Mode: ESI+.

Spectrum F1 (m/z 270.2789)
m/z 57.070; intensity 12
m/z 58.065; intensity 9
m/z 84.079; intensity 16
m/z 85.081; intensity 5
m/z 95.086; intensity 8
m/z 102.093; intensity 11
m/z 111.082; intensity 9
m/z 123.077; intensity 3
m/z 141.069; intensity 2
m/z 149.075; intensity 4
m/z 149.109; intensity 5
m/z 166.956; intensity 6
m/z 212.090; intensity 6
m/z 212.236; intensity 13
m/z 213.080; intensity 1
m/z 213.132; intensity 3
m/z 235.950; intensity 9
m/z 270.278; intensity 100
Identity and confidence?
The ion is C17H36NO+. This scan alone may not settle the call. Observed at 1.6 min.

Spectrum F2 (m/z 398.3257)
m/z 55.055; intensity 34
m/z 57.069; intensity 14; label C4H9+
m/z 58.066; intensity 15; label C3H8N+
m/z 60.082; intensity 12
m/z 69.070; intensity 100; label C5H9+
m/z 70.895; intensity 3
m/z 83.085; intensity 23; label C6H11+
m/z 84.079; intensity 2
m/z 85.027; intensity 21
m/z 86.030; intensity 8
m/z 95.054; intensity 6
m/z 97.101; intensity 26; label C7H13+
m/z 103.040; intensity 5; label C4H7O3+
m/z 114.055; intensity 3
m/z 119.082; intensity 6
m/z 129.077; intensity 3
m/z 156.054; intensity 3
m/z 181.063; intensity 4
m/z 183.098; intensity 6
m/z 231.078; intensity 9
m/z 389.743; intensity 6
What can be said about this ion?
The ion is C23H44NO4+. This scan alone may not settle the call. Estimated probability 0.95. Observed at 1.5 min.

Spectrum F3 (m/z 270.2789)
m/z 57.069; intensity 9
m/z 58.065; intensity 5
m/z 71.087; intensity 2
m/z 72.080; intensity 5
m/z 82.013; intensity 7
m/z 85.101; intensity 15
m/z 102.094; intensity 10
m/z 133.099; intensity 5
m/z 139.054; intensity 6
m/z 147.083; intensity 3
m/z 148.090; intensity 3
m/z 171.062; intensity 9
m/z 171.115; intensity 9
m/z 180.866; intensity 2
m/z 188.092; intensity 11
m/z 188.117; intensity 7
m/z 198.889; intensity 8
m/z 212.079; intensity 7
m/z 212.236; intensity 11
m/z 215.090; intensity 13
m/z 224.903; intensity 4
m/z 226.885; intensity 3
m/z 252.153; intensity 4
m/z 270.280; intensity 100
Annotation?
Best ion formula, uncertain: C17H36NO+. Observed at 1.5 min.

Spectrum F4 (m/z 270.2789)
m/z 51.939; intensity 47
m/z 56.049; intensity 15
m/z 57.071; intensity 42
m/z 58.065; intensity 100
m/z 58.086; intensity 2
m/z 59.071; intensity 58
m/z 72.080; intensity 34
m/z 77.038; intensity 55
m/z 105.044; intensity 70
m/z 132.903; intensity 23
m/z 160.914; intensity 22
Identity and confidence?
Best ion formula, uncertain: C17H36NO+. Observed at 1.5 min.

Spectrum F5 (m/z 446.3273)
m/z 60.082; intensity 20; label C3H10N+
m/z 73.027; intensity 26
m/z 80.057; intensity 3
m/z 85.028; intensity 100; label C4H5O2+
m/z 86.095; intensity 35
m/z 91.053; intensity 13
m/z 93.072; intensity 22
m/z 98.985; intensity 11
m/z 104.107; intensity 88; label C5H14NO+
m/z 105.071; intensity 11
m/z 105.111; intensity 21
m/z 140.983; intensity 11
m/z 176.883; intensity 4
m/z 184.115; intensity 7
m/z 190.154; intensity 10
m/z 241.051; intensity 6
m/z 375.181; intensity 5
What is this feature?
Best ion formula, uncertain: C27H44NO4+. Estimated probability 0.81. Observed at 1.5 min.

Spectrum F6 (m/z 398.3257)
m/z 55.054; intensity 75; label C4H7+
m/z 56.050; intensity 12; label C3H6N+
m/z 57.032; intensity 37; label C3H5O+
m/z 57.069; intensity 33; label C4H9+
m/z 58.041; intensity 37
m/z 69.069; intensity 100; label C5H9+
m/z 73.028; intensity 43; label C3H5O2+
m/z 84.043; intensity 34
m/z 85.028; intensity 54; label C4H5O2+
m/z 112.921; intensity 26
m/z 142.078; intensity 23; label C11H10+•
m/z 196.061; intensity 10
m/z 281.095; intensity 13
m/z 290.802; intensity 11
Best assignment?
Best ion formula, uncertain: C23H44NO4+. Estimated probability 0.55. Observed at 1.6 min.

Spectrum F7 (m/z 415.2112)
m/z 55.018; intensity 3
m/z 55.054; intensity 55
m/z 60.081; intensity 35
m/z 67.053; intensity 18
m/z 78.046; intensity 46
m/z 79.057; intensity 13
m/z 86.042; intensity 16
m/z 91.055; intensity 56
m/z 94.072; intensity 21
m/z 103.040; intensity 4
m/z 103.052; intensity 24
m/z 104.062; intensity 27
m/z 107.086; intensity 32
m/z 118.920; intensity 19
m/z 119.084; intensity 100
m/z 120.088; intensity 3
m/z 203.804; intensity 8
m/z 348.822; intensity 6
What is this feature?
The ion is C24H31O6+. Observed at 1.5 min.

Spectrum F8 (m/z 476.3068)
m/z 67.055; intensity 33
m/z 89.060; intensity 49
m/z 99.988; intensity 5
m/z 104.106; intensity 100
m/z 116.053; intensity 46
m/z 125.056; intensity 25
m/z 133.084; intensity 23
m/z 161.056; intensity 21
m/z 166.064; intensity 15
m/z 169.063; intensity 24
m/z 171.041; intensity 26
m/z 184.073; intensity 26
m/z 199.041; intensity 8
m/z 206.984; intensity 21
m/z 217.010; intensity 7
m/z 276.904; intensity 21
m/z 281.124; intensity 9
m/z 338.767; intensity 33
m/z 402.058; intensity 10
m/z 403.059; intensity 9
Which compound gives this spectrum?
Best ion formula, uncertain: C20H46NO11+. This scan alone may not settle the call. Observed at 1.5 min.

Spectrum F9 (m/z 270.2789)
m/z 52.941; intensity 3
m/z 57.070; intensity 34; label C4H9+
m/z 58.066; intensity 100; label C3H8N+
m/z 59.068; intensity 6
m/z 62.059; intensity 17
m/z 69.071; intensity 7; label C5H9+
m/z 72.080; intensity 5; label C4H10N+ loss of C13H26O
m/z 84.081; intensity 24; label C5H10N+ loss of C12H26O
m/z 119.085; intensity 16
m/z 128.060; intensity 7
m/z 129.138; intensity 17
m/z 178.913; intensity 6
m/z 198.067; intensity 8
m/z 212.155; intensity 17
m/z 213.235; intensity 5
m/z 224.103; intensity 8
m/z 229.084; intensity 6
Best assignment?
Ion C17H36NO+, likely [M+H]+ of C17H35NO; structure open. This scan alone may not settle the call. Estimated probability 0.73. Observed at 1.5 min.

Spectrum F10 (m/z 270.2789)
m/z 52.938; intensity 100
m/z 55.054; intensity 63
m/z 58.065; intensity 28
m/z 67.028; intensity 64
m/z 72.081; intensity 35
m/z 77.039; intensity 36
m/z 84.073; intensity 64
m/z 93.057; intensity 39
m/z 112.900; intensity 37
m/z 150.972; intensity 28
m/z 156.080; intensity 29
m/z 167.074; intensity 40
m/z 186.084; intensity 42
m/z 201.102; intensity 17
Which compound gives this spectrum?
The ion is C17H36NO+. This scan alone may not settle the call. Some main peaks are unassigned, so the spectrum may be mixed. Observed at 1.5 min.

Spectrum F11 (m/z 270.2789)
m/z 55.055; intensity 28; label C4H7+
m/z 57.071; intensity 27; label C4H9+
m/z 58.065; intensity 100; label C3H8N+
m/z 59.069; intensity 19
m/z 70.064; intensity 42; label C4H8N+
m/z 71.085; intensity 27; label C5H11+ loss of C12H25NO
m/z 84.081; intensity 12; label C5H10N+ loss of C12H26O
m/z 85.962; intensity 7
m/z 86.061; intensity 4
m/z 106.083; intensity 23
m/z 125.070; intensity 11
m/z 136.876; intensity 11
m/z 141.069; intensity 11
m/z 154.064; intensity 17
m/z 163.117; intensity 11
m/z 178.909; intensity 12
m/z 194.106; intensity 7
m/z 209.109; intensity 13
m/z 212.152; intensity 11
m/z 239.086; intensity 11
m/z 241.268; intensity 9
Annotation?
Best ion formula, uncertain: C17H36NO+. Estimated probability 0.83. Observed at 1.5 min.

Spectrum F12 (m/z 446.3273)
m/z 55.055; intensity 8; label C4H7+
m/z 60.081; intensity 6; label C3H10N+
m/z 73.028; intensity 16; label C3H5O2+
m/z 73.046; intensity 9
m/z 85.027; intensity 22
m/z 87.044; intensity 8; label C4H7O2+
m/z 94.074; intensity 18
m/z 100.110; intensity 17
m/z 103.038; intensity 6; label C4H7O3+
m/z 104.106; intensity 100; label C5H14NO+
m/z 117.069; intensity 5
m/z 132.101; intensity 6; label C6H14NO2+
m/z 151.004; intensity 12
m/z 236.146; intensity 16
m/z 267.085; intensity 3
m/z 326.960; intensity 6
m/z 414.922; intensity 5
Which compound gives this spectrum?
Best ion formula, uncertain: C27H44NO4+. Estimated probability 0.70. Observed at 1.5 min.

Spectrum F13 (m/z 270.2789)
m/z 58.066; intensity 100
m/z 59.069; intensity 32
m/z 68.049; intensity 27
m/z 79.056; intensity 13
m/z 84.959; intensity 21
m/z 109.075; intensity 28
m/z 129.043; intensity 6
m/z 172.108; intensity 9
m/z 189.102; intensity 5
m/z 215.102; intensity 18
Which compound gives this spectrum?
The ion is C17H36NO+. This scan alone may not settle the call. Observed at 1.5 min.

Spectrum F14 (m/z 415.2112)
m/z 57.070; intensity 11; label C4H9+
m/z 69.032; intensity 18
m/z 73.065; intensity 18; label C4H9O+
m/z 79.054; intensity 11; label C6H7+
m/z 80.058; intensity 4
m/z 85.028; intensity 7; label C4H5O2+
m/z 87.044; intensity 5; label C4H7O2+
m/z 104.070; intensity 9
m/z 107.083; intensity 14
m/z 119.085; intensity 100; label C9H11+
m/z 120.089; intensity 16
m/z 189.043; intensity 5
m/z 291.128; intensity 4
m/z 317.790; intensity 10
m/z 338.311; intensity 12
m/z 359.329; intensity 2
Best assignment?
Likely Austinoneol, C=C1C2(C)CC3=C(C)C4(C=CC(=O)OC4(C)C)CCC3(C)C1(C(=O)OC)C(=O)C2O (C24H30O6, [M+H]+). Estimated probability 0.78. Observed at 1.5 min.
Ranked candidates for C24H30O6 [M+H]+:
  Austinoneol, C=C1C2(C)CC3=C(C)C4(C=CC(=O)OC4(C)C)CCC3(C)C1(C(=O)OC)C(=O)C2O, p=78%
  none of these, p=22%

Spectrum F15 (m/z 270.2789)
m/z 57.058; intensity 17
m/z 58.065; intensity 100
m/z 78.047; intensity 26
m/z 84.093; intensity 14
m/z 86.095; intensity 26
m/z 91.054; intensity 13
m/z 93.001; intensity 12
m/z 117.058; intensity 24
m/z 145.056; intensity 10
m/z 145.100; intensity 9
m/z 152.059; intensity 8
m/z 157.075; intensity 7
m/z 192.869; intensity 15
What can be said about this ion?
The ion is C17H36NO+. This scan alone may not settle the call. Observed at 1.6 min.

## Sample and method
Organism: Tunicata
Instrument: 6545 Q-TOF LC/MS
Preparation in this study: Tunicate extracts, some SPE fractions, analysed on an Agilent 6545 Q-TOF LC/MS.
Material: tunicate
Method: Agilent 6545 Q-TOF LC/MS
Project: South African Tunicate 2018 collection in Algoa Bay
